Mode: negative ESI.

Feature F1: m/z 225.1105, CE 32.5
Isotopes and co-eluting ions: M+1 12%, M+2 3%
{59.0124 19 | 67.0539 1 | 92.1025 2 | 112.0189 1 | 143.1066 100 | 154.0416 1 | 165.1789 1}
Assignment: Best ion formula, uncertain: C10H18NaO4-. Another ion of the same compound would help confirm this. Retention 0.7 min.
Peak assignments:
m/z 143.1066 C8H15O2-

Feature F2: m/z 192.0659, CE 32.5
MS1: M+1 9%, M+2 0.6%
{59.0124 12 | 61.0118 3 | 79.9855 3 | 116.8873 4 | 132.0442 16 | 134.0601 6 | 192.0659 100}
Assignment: Best ion formula, uncertain: C10H10NO3-. Retention 0.9 min.

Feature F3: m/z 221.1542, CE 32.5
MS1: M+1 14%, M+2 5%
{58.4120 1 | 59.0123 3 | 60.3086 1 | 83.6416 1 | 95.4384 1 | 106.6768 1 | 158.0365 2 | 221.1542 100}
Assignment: Composition C14H21O2-; not identified further. May be an in-source fragment. Retention 1.0 min.

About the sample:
Source: Homo sapiens
MS platform: Thermo Q Exactive Orbitrap
Study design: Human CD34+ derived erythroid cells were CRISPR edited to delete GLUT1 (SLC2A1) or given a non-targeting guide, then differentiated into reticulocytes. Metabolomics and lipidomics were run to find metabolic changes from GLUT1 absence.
Preparation in this study: 10 million reticulocytes extracted in cold MeOH:MeCN:H2O (5:3:2); UHPLC-MS on Thermo Q Exactive, positive and negative polarity, metabolomics and lipidomics; LipidSearch for lipids.
Extract: MeOH:MeCN:H2O (5:3:2)
Material: cultured CD34+-derived reticulocytes
Method: lipidomics, negative mode
Dataset: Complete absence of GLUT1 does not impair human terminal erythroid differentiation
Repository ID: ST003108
